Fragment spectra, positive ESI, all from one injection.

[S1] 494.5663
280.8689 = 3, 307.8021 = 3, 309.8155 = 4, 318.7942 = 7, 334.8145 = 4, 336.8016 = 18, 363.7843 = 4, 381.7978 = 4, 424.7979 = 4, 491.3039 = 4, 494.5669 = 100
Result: Likely inorganic or metal-containing ion. (p = 0.80). tR 10.7 min.

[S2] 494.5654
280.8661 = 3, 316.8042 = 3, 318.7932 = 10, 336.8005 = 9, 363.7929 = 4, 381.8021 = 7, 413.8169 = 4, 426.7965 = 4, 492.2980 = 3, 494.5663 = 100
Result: Likely inorganic or metal-containing ion. (p = 0.80). tR 11.2 min.

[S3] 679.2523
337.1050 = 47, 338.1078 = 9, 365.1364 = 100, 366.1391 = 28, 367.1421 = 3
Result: Tentative formulas, best first: C40H39O10+ (score 0.14, explains 100%). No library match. tR 11.4 min.

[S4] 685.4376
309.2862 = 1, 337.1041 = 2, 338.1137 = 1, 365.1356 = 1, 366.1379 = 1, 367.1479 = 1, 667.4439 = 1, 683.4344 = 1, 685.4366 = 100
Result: Tentative composition C42H63NaO4P+. Another ion of the same compound would help confirm this. tR 11.8 min.

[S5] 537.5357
281.2953 = 13 C18H37N2+, 282.2795 = 100 C18H36NO+, 283.2827 = 21, 284.2856 = 2, 299.3062 = 25 C18H39N2O+, 300.3094 = 6, 537.5364 = 3 C34H69N2O2+ (precursor)
Result: Tentatively N-[2-(hexadecanoylamino)ethyl]hexadecanamide, CCCCCCCCCCCCCCCC(=O)NCCNC(=O)CCCCCCCCCCCCCCC or a related isomer (C34H68N2O2, [M+H]+). Likely class: Fatty Acyls. (p = 0.68). tR 12.0 min.
Chance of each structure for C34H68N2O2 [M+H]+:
- N-[2-(hexadecanoylamino)ethyl]hexadecanamide, CCCCCCCCCCCCCCCC(=O)NCCNC(=O)CCCCCCCCCCCCCCC, p=0.68
- something else, p=0.32

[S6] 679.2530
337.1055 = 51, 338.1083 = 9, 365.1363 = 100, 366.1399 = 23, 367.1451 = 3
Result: Tentative formulas, best first: C38H40NaO10+ (score 0.09, explains 96%). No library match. tR 12.5 min.

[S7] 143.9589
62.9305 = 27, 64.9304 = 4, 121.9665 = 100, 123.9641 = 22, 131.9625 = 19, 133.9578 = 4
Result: Likely inorganic or metal-containing ion. (p = 0.80). tR 12.7 min.

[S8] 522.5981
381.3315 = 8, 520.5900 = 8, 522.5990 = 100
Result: Tentative composition C36H76N+. A better scan would help confirm this. tR 13.0 min.

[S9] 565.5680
90.9763 = 6, 158.9650 = 11, 226.9519 = 11, 281.2957 = 23 C18H37N2+, 282.2135 = 4, 282.2788 = 100 C18H36NO+, 283.2852 = 17, 284.2922 = 4, 299.3054 = 30 C18H39N2O+, 300.3076 = 10, 309.3283 = 26 C20H41N2+, 310.3104 = 94 C20H40NO+, 311.3140 = 23, 312.3152 = 5, 327.3388 = 30 C20H43N2O+, 328.3408 = 9, 337.1029 = 10, 338.1092 = 3, 365.1355 = 4, 563.3748 = 3, 565.5668 = 15 C36H73N2O2+ (precursor)
Result: Tentatively N-[2-(hexadecanoylamino)ethyl]octadecanamide, CCCCCCCCCCCCCCCCCC(=O)NCCNC(=O)CCCCCCCCCCCCCCC or a related isomer (C36H72N2O2, [M+H]+). (p = 0.57). tR 13.1 min.
Chance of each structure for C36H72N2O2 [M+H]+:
- N-[2-(hexadecanoylamino)ethyl]octadecanamide, CCCCCCCCCCCCCCCCCC(=O)NCCNC(=O)CCCCCCCCCCCCCCC, p=0.57
- something else, p=0.43

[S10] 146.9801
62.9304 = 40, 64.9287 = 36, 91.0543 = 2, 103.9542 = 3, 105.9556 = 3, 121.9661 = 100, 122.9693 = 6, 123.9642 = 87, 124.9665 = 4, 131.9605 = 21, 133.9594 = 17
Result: Likely inorganic or metal-containing ion. (p = 0.80). tR 13.1 min.

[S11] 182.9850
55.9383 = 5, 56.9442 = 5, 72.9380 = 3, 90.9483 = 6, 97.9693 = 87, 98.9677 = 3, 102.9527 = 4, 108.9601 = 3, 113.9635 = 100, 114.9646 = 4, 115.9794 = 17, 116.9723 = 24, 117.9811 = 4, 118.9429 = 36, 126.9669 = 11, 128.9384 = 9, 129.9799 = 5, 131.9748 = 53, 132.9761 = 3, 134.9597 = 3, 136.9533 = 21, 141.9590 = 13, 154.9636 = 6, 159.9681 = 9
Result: Likely inorganic or metal-containing ion. (p = 0.80). tR 13.4 min.

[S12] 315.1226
105.0341 = 28 C7H5O+ benzoyl, 106.0368 = 3, 149.0597 = 100 C9H9O2+, 150.0630 = 12, 174.9001 = 4, 192.9095 = 6, 210.9222 = 2, 266.9098 = 2
Result: Likely Diethylene glycol dibenzoate, O=C(OCCOCCOC(=O)c1ccccc1)c1ccccc1 (C18H18O5, [M+H]+). A better scan would help confirm this. (p = 0.77). tR 13.4 min.
Chance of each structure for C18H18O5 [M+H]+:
- Diethylene glycol dibenzoate, O=C(OCCOCCOC(=O)c1ccccc1)c1ccccc1, p=0.77
- something else, p=0.23

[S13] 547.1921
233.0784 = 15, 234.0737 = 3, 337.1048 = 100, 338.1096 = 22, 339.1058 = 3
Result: Tentative formulas, best first: C26H31N2O11+ (score 0.10, explains 100%). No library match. tR 13.8 min.

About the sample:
Acquired on: maXis
Study design: Untargeted LC-MS/MS metabolomics of commercial and homemade fermented beverages and related liquid foods (beer, wine, kombucha, spirits, kefir and others) from the Global FoodOmics project. Samples differ by product type and there is no experimental intervention.
Preparation in this study: Ethanol extraction of fermented liquids; C18 reversed-phase UHPLC, Bruker maXis Impact, positive polarity LC-MS/MS.
Sample: run type: standard; method: C18 RP-UHPLC, positive mode, maXis Impact; extract: ethanol; material: standard mix
Data set: GFOP - Food - Plate3 fermentedLQ
